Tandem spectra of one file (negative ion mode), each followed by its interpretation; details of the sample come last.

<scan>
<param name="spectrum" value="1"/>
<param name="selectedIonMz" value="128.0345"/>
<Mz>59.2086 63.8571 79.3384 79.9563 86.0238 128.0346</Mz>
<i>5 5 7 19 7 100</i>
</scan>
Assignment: Tentative composition C5H6NO3-. Another ion of the same compound would help confirm this. Elutes at 0.5 min. CE 57.

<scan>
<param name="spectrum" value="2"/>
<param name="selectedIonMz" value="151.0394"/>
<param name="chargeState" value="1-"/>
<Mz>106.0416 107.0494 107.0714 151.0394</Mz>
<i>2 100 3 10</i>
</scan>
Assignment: Likely formula C8H8O3 ([M-H]-, ion C8H7O3-). Likely class: Benzene and substituted derivatives. Elutes at 0.5 min. CE 57.
Fragment ions: 107.0494: C7H7O- (CO2 lost) | 151.0394: C8H7O3- (precursor)
Possible structures for C8H8O3 [M-H]- (probability): 2-Hydroxyphenylacetic acid, O=C(O)Cc1ccccc1O, p=0.28 | 4-hydroxy-3-methylbenzoic acid, Cc1cc(C(=O)O)ccc1O, p=0.08 | 3-Methylsalicylic acid, Cc1cccc(C(=O)O)c1O, p=0.07 | 6-Methylsalicylic acid, Cc1cccc(O)c1C(=O)O, p=0.06 | 5-Methylsalicylic acid, Cc1ccc(O)c(C(=O)O)c1, p=0.04 | not listed, p=0.47

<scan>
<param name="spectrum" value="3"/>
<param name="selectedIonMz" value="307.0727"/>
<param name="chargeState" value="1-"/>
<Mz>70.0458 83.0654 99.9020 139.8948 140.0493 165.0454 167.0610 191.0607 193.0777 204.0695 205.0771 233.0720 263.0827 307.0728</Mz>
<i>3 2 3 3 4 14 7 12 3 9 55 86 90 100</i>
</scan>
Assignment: [M-H]- of C17H12N2O4, probably Flazin, O=C(O)c1cc2c([nH]c3ccccc32)c(-c2ccc(CO)o2)n1. Likely class: Harmala alkaloids. Elutes at 0.5 min. CE 57.
Fragment ions: 167.0610: C11H7N2- (C6H4O4 lost) | 191.0607: C13H7N2- (C4H4O4 lost) | 205.0771: C14H9N2- (C3H2O4 lost) | 233.0720: C15H9N2O- (C2H2O3 lost) | 263.0827: C16H11N2O2- (CO2 lost) | 307.0728: C17H11N2O4- (precursor)
Possible structures for C17H12N2O4 [M-H]- (probability): Flazin, O=C(O)c1cc2c([nH]c3ccccc32)c(-c2ccc(CO)o2)n1, p=0.75 | not listed, p=0.25

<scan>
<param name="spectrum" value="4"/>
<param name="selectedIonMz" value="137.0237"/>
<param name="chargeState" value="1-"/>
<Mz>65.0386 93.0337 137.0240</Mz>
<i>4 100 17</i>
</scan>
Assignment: [M-H]- of C7H6O3; best candidate, uncertain: Salicylic acid, O=C(O)c1ccccc1O. Elutes at 0.5 min. CE 57.
Fragment ions: 93.0337: C6H5O- (CO2 lost) | 137.0240: C7H5O3- (precursor)
Possible structures for C7H6O3 [M-H]- (probability): Salicylic acid, O=C(O)c1ccccc1O, p=0.54 | 4-Hydroxybenzoic acid, O=C(O)c1ccc(O)cc1, p=0.13 | 5-oxocyclohexa-1,3-diene-1-carboxylic acid, O=C1C=CC=C(C(=O)O)C1, p=0.04 | not listed, p=0.29

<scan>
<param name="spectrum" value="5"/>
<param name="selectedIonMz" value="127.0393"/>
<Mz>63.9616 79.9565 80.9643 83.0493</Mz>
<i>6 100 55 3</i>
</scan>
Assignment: Likely inorganic or metal-containing ion. The spectrum may be mixed. Elutes at 0.5 min. CE 57.

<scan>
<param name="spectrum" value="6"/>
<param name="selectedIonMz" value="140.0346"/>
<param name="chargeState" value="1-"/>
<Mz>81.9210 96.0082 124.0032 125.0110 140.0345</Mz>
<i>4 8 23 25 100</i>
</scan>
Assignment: Likely formula C6H7NO3 ([M-H]-, ion C6H6NO3-). Elutes at 0.5 min. CE 57.
Fragment ions: 96.0082: C4H2NO2- (C2H4O lost) | 140.0345: C6H6NO3- (precursor)

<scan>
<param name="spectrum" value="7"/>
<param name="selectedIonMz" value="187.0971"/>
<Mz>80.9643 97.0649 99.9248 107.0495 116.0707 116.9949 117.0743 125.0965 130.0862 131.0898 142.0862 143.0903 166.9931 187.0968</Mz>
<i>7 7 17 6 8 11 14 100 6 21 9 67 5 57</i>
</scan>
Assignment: [M-H]- of C9H16O4, probably Azelaic acid, O=C(O)CCCCCCCC(=O)O. The spectrum may be mixed. Elutes at 0.5 min. CE 57.

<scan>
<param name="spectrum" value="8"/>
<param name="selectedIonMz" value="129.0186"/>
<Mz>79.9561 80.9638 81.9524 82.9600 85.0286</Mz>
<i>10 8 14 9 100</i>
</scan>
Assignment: Likely formula C5H6O4 ([M-H]-, ion C5H5O4-). Elutes at 0.5 min. CE 57.
Fragment ions: 85.0286: C4H5O2- (CO2 lost)
Possible structures for C5H6O4 [M-H]- (probability): Citraconic acid, CC(=CC(=O)O)C(=O)O, p=0.11 | Itaconic acid, C=C(CC(=O)O)C(=O)O, p=0.07 | 2-(4-oxooxetan-2-yl)acetic acid, O=C(O)CC1CC(=O)O1, p=0.05 | 3-acetyloxirane-2-carboxylic acid, CC(=O)C1OC1C(=O)O, p=0.03 | not listed, p=0.74

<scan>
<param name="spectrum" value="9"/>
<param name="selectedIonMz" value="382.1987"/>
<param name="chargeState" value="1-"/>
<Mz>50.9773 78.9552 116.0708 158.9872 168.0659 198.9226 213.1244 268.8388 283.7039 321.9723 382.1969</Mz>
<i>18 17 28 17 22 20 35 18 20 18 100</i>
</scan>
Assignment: Ion formula C18H28N3O6-; adduct and structure open. A better scan would help confirm this. Elutes at 0.5 min. CE 57.

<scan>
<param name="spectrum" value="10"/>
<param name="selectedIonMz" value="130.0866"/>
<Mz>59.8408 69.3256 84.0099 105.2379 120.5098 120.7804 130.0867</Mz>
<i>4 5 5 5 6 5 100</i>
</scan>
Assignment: Ion formula C6H12NO2-; adduct and structure open. Possibly formed in the source. Elutes at 0.6 min. CE 57.

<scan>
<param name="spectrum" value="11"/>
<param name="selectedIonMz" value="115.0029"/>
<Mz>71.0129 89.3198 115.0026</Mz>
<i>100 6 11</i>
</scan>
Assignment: Ion formula C4H3O4-; adduct and structure open. A better scan would help confirm this. Elutes at 0.6 min. CE 57.
Fragment ions: 71.0129: C3H3O2- (CO2 lost) | 115.0026: C4H3O4- (precursor)

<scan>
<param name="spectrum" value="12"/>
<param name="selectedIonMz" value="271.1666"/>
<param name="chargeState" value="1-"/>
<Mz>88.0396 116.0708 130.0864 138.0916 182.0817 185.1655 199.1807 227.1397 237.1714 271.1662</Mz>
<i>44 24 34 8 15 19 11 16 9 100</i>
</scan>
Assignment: Tentative composition C13H23N2O4-. Likely class: Carboxylic acids and derivatives. The spectrum may be mixed. Elutes at 0.6 min. CE 57.
Fragment ions: 88.0396: C3H6NO2- (C10H17NO2 lost) | 116.0708: C5H10NO2- (C8H13NO2 lost) | 130.0864: C6H12NO2- (C7H11NO2 lost) | 138.0916: C8H12NO- (C5H11NO3 lost) | 182.0817: C9H12NO3- (C4H11NO lost) | 185.1655: C10H21N2O- (C3H2O3 lost) | 199.1807: C11H23N2O- (C2O3 lost) | 227.1397: C11H19N2O3- (C2H4O lost) | 271.1662: C13H23N2O4- (precursor)
Possible structures for C13H24N2O4 [M-H]- (probability): CC(=O)NC(C(=O)NC(CC(C)C)C(=O)O)C(C)C, p=0.07 | CC(=O)NC(CC(C)C)C(=O)NC(C(=O)O)C(C)C, p=0.05 | not listed, p=0.88

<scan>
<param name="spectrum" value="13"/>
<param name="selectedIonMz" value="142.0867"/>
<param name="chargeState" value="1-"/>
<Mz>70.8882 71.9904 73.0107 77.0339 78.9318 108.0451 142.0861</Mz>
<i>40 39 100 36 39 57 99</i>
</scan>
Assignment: Ion formula C7H12NO2-; adduct and structure open. A better scan would help confirm this. Some main peaks are unassigned, so the spectrum may be mixed. Elutes at 0.6 min. CE 57.

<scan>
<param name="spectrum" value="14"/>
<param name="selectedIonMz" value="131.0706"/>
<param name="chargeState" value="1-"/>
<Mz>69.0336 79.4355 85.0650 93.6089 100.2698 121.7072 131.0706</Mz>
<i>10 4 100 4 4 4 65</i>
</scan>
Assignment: Ion formula C6H11O3-; adduct and structure open. Likely class: Fatty Acyls. Elutes at 0.6 min. CE 57.
Fragment ions: 69.0336: C4H5O- (C2H6O2 lost) | 85.0650: C5H9O- (CH2O2 lost) | 131.0706: C6H11O3- (precursor)

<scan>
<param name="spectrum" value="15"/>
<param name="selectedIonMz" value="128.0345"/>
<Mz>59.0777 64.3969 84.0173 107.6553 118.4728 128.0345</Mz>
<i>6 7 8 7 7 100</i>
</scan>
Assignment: Tentative composition C5H6NO3-. A better scan would help confirm this. Elutes at 0.6 min. CE 57.

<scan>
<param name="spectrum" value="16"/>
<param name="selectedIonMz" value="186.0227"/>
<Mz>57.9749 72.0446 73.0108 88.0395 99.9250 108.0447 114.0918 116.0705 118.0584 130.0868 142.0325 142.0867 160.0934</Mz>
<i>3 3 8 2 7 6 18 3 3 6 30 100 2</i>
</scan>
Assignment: Tentative composition C7H8NO3S-. Some main peaks are unassigned, so the spectrum may be mixed. The spectrum may be mixed. Elutes at 0.6 min. CE 57.

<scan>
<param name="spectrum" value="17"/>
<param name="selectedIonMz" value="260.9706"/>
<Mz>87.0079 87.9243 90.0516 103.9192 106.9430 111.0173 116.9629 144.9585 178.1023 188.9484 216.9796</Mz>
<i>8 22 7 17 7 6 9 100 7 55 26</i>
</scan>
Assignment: Likely inorganic or metal-containing ion. Elutes at 0.6 min. CE 57.

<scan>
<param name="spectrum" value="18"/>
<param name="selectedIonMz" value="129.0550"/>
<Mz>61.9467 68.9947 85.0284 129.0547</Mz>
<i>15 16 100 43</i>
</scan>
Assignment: Likely formula C6H10O3 ([M-H]-, ion C6H9O3-). Elutes at 0.6 min. CE 57.
Fragment ions: 85.0284: C4H5O2- (C2H4O lost) | 129.0547: C6H9O3- (precursor)
Possible structures for C6H10O3 [M-H]- (probability): 2-Oxohexanoic acid, CCCCC(=O)C(=O)O, p=0.34 | 4-hydroxy-2-methylidenepentanoic acid, C=C(CC(C)O)C(=O)O, p=0.06 | 4-methyl-2-oxopentanoic acid, CC(C)CC(=O)C(=O)O, p=0.05 | not listed, p=0.55

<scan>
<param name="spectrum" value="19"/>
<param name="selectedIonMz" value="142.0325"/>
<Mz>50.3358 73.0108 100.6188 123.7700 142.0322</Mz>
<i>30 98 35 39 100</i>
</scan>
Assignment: Tentative composition C6H8NOS-. A better scan would help confirm this. Elutes at 0.6 min. CE 57.

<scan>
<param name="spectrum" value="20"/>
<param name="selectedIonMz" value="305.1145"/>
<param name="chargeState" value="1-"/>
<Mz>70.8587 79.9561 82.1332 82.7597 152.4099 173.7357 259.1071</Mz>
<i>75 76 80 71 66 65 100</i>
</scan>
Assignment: Ion formula C15H17N2O5-; adduct and structure open. A better scan would help confirm this. Some main peaks are unassigned, so the spectrum may be mixed. Elutes at 0.6 min. CE 57.

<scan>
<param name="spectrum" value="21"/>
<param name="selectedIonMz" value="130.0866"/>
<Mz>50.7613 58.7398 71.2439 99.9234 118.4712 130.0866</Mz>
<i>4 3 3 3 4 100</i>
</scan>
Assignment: Tentative composition C6H12NO2-. Possibly formed in the source. Elutes at 0.6 min. CE 57.

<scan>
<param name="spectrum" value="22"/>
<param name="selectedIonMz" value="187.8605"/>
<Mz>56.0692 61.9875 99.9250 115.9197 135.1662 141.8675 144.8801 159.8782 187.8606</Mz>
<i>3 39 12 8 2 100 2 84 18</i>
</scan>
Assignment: Likely inorganic or metal-containing ion. Elutes at 0.6 min. CE 57.

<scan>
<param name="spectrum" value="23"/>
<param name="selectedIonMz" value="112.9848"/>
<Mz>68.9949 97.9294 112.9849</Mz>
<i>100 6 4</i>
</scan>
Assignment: [M-H]- of C2HF3O2, probably Trifluoroacetic acid, O=C(O)C(F)(F)F. Likely class: Carboxylic acids and derivatives. Elutes at 0.6 min. CE 57.
Fragment ions: 68.9949: CF3- (CO2 lost) | 112.9849: C2F3O2- (precursor)
Possible structures for C2HF3O2 [M-H]- (probability): Trifluoroacetic acid, O=C(O)C(F)(F)F, p=0.82 | not listed, p=0.18

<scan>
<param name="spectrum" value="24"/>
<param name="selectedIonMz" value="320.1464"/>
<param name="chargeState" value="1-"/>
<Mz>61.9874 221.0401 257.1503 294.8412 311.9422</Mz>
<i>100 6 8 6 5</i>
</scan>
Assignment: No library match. Ranked ion formulas (unconfirmed): C12H22N3O7- (score 0.59, explains 76%); C10H27NO8P- (score 0.12, explains 76%). Elutes at 0.6 min. CE 57.

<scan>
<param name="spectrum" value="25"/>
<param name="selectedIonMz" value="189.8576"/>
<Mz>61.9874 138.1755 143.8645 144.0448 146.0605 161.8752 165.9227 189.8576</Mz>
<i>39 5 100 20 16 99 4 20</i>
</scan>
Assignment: Likely inorganic or metal-containing ion. A better scan would help confirm this. Elutes at 0.6 min. CE 57.

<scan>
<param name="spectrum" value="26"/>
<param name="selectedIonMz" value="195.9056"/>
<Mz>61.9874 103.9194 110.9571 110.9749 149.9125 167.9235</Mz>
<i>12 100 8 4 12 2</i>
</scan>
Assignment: Likely inorganic or metal-containing ion. Elutes at 0.6 min. CE 57.

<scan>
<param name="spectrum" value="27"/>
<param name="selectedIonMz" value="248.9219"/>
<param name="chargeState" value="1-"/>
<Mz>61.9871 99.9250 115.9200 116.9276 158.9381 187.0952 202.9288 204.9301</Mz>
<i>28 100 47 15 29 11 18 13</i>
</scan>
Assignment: Likely inorganic or metal-containing ion. Elutes at 0.6 min. CE 57.

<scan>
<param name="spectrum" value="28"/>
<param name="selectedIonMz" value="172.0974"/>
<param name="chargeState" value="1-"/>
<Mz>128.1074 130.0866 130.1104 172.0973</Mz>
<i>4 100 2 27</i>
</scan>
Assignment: [M-H]- of C8H15NO3; a weak lead is N-acetyl-l-leucine, CC(=O)NC(CC(C)C)C(=O)O or something close to it. Likely class: Carboxylic acids and derivatives. Elutes at 0.7 min. CE 57.
Fragment ions: 130.0866: C6H12NO2- (C2H2O lost) | 172.0973: C8H14NO3- (precursor)
Possible structures for C8H15NO3 [M-H]- (probability): N-acetyl-l-leucine, CC(=O)NC(CC(C)C)C(=O)O, p=0.51 | N-Acetyl-allo-isoleucine, CCC(C)C(NC(C)=O)C(=O)O, p=0.09 | N-acetyl-d-norleucine, CCCCC(NC(C)=O)C(=O)O, p=0.03 | not listed, p=0.37

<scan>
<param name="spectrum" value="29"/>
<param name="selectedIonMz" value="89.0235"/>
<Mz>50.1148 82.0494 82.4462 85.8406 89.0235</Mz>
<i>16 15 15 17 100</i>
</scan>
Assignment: Tentative composition C3H5O3-. Possibly formed in the source. Elutes at 0.7 min. CE 57.

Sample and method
Mass spectrometer: Thermo Q Exactive HF hybrid Orbitrap
Study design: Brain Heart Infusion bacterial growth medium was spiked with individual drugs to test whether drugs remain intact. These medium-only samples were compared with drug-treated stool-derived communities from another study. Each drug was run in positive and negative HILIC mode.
Run details: treatment: Econazolenitrate; run type: medium control; dose: 20 µM; material: bacterial growth medium; medium: Brain Heart Infusion
Dataset: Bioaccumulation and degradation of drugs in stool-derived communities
